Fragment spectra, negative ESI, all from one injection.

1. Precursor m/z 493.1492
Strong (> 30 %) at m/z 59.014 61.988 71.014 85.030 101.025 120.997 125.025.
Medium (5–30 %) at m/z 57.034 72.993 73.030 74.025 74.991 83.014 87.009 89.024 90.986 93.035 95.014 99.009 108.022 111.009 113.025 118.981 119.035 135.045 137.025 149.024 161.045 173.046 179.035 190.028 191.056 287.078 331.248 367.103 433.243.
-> By mass alone: 149.024 C8H5O3-, 125.025 C6H5O3-, 119.035 C4H7O4-, 113.025 C5H5O3-, 111.009 C5H3O3-, 101.025 C4H5O3-, 99.009 C4H3O3-, 95.014 C5H3O2-, 93.035 C6H5O-, 89.024 C3H5O3-, 87.009 C3H3O3-, 85.030 C4H5O2-, 83.014 C4H3O2-, 74.025 C2H4NO2-, 73.030 C3H5O2-, 72.993 C2HO3-, 71.014 C3H3O2-, 59.014 C2H3O2-, 57.034 C3H5O-. Often a marker: 113.025 (hexuronic acid or hexose fragment), 89.024 (lactate); isomers are possible. No formula scored well. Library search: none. Collision energy 27.5.

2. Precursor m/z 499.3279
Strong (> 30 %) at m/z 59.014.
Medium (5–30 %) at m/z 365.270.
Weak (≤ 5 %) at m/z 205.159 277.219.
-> Ion formula probably C27H47O8-. Confidence 0.66. Collision energy 27.5.
Assigned peaks: 59.014 C2H3O2- | 365.270 C22H37O4-

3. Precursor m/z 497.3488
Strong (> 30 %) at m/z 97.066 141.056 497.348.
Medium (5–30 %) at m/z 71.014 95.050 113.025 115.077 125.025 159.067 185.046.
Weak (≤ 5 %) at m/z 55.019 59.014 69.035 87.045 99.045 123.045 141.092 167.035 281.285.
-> By mass alone: 159.067 C7H11O4-, 141.056 C7H9O3-, 125.025 C6H5O3-, 115.077 C6H11O2-, 113.025 C5H5O3-, 97.066 C6H9O-, 95.050 C6H7O-, 71.014 C3H3O2-, 59.014 C2H3O2-. Often a marker: 113.025 (hexuronic acid or hexose fragment); isomers are possible. No formula scored well. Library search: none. Collision energy 27.5.

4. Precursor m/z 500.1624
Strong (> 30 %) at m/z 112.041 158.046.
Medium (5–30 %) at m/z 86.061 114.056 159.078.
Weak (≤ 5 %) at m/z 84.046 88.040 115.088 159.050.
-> Ion formula probably C18H30NO15-. Confidence 0.57. Collision energy 27.5.
Assigned peaks: 86.061 C4H8NO- | 112.041 C5H6NO2- | 114.056 C5H8NO2- | 158.046 C6H8NO4-

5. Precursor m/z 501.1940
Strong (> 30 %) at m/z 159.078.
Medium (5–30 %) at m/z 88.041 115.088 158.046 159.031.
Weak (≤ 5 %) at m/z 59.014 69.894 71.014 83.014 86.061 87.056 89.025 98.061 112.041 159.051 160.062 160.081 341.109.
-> Tentative formulas, best first: C18H33N2O14- 0.66. Under C18H33N2O14-: assigned ions: 159.078 C6H11N2O3-, 159.031 C6H7O5-, 158.046 C6H8NO4-, 115.088 C5H11N2O-, 112.041 C5H6NO2-, 88.041 C3H6NO2-. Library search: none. Collision energy 27.5.

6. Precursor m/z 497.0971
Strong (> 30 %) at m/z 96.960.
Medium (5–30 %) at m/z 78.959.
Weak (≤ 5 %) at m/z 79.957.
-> Ion formula probably C18H25O14S-. Confidence 0.68. Collision energy 27.5.
Assigned peaks: 96.960 HO4S-

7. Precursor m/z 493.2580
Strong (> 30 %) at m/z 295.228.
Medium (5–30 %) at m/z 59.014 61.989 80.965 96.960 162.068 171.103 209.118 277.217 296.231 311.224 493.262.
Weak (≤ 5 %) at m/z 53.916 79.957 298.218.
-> By mass alone: 171.103 C9H15O3-, 59.014 C2H3O2-. No formula scored well. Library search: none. Collision energy 27.5.

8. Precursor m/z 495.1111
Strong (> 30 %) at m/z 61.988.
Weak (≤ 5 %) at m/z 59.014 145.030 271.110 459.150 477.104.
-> Tentative formulas, best first: C17H23N2O15- 0.87. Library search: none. Collision energy 27.5.

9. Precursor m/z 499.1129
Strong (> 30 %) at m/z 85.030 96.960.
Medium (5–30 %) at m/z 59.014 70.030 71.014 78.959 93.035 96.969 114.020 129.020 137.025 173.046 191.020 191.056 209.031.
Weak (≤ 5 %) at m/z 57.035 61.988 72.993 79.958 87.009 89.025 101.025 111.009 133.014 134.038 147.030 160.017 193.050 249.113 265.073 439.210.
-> Ion formula probably C18H27O14S-. Confidence 0.82. Collision energy 27.5.
Assigned peaks: 57.035 C3H5O- | 59.014 C2H3O2- | 71.014 C3H3O2- | 85.030 C4H5O2- | 93.035 C6H5O- | 96.960 HO4S- | 111.009 C5H3O3- | 129.020 C5H5O4- | 137.025 C7H5O3- | 173.046 C7H9O5- | 191.020 C6H7O7- | 191.056 C7H11O6- | 209.031 C6H9O8-

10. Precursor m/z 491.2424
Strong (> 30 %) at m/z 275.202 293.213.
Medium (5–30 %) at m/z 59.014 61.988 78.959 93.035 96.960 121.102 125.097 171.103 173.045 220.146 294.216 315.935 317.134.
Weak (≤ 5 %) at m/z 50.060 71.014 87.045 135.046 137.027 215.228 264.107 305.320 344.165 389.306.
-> By mass alone: 171.103 C9H15O3-, 125.097 C8H13O-, 121.102 C9H13-, 93.035 C6H5O-, 59.014 C2H3O2-. No formula scored well. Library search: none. Collision energy 27.5.

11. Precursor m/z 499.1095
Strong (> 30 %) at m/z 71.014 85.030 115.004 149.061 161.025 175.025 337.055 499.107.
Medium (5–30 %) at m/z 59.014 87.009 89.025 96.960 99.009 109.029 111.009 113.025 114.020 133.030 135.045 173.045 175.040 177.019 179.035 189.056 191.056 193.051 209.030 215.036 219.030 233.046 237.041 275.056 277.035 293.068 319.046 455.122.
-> Neutral losses: C6H12O6 to 319.046. By mass alone: 115.004 C4H3O4-, 114.020 C4H4NO3-, 113.025 C5H5O3-, 111.009 C5H3O3-, 109.029 C6H5O2-, 99.009 C4H3O3-, 89.025 C3H5O3-, 87.009 C3H3O3-, 85.030 C4H5O2-, 71.014 C3H3O2-, 59.014 C2H3O2-. Tentative formulas, best first: C15H24N4O13P- 0.10. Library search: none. Collision energy 27.5.

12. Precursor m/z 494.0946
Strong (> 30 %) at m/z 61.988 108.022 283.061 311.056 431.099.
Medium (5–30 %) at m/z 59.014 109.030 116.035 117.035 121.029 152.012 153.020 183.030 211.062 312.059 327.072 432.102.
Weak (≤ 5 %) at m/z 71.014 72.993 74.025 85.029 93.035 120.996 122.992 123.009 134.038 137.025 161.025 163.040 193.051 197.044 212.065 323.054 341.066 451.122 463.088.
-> Ion formula probably C21H20NO13-. Confidence 0.69. Collision energy 27.5.
Assigned peaks: 59.014 C2H3O2- | 71.014 C3H3O2- | 74.025 C2H4NO2- | 93.035 C6H5O- | 108.022 C6H4O2-• | 109.030 C6H5O2- | 116.035 C4H6NO3- | 117.035 C8H5O- | 121.029 C7H5O2- | 137.025 C7H5O3- | 152.012 C7H4O4-• | 153.020 C7H5O4- | 161.025 C9H5O3- | 163.040 C9H7O3- | 183.030 C8H7O5- | 211.062 C10H11O5- | 283.061 C16H11O5- | 311.056 C17H11O6- | 327.072 C14H15O9-

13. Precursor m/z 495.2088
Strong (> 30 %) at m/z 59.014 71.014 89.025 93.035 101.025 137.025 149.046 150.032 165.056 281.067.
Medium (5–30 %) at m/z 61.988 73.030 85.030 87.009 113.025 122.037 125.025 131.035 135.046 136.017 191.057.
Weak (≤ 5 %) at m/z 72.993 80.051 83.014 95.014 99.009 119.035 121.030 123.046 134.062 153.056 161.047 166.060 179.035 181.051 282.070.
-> Ion C21H35O13-, likely [M-H]- of C21H36O13; structure open. Confidence 0.76. Collision energy 27.5.
Assigned peaks: 59.014 C2H3O2- | 71.014 C3H3O2- | 73.030 C3H5O2- | 85.030 C4H5O2- | 87.009 C3H3O3- | 89.025 C3H5O3- | 93.035 C6H5O- | 101.025 C4H5O3- | 113.025 C5H5O3- | 119.035 C4H7O4- | 125.025 C6H5O3- | 131.035 C5H7O4- | 135.046 C8H7O2- | 137.025 C7H5O3- | 149.046 C5H9O5- | 150.032 C8H6O3-• | 165.056 C9H9O3- | 191.057 C7H11O6-

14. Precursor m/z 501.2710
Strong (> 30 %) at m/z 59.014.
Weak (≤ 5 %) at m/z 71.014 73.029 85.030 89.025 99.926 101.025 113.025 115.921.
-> Tentative formulas, best first: C25H41O10- 0.84. Under C25H41O10-: peaks explained: 71.014 C3H3O2-, 59.014 C2H3O2-. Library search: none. Collision energy 27.5.

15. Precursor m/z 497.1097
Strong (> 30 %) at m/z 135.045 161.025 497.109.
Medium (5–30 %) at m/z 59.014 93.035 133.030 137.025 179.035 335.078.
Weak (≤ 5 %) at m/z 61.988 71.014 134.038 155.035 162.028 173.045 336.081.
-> Ion formula probably C25H21O11-. Confidence 0.88. Collision energy 27.5.
Assigned peaks: 59.014 C2H3O2- | 93.035 C6H5O- | 133.030 C8H5O2- | 135.045 C8H7O2- | 137.025 C7H5O3- | 161.025 C9H5O3- | 179.035 C9H7O4- | 335.078 C16H15O8- | 497.109 C25H21O11- (precursor)

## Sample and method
Species named by the depositors: Phyllostachys edulis
Instrument: Q Exactive
Dataset: Reference metabolome of Phyllostachys edulis, several tissues, redundant spectra removed
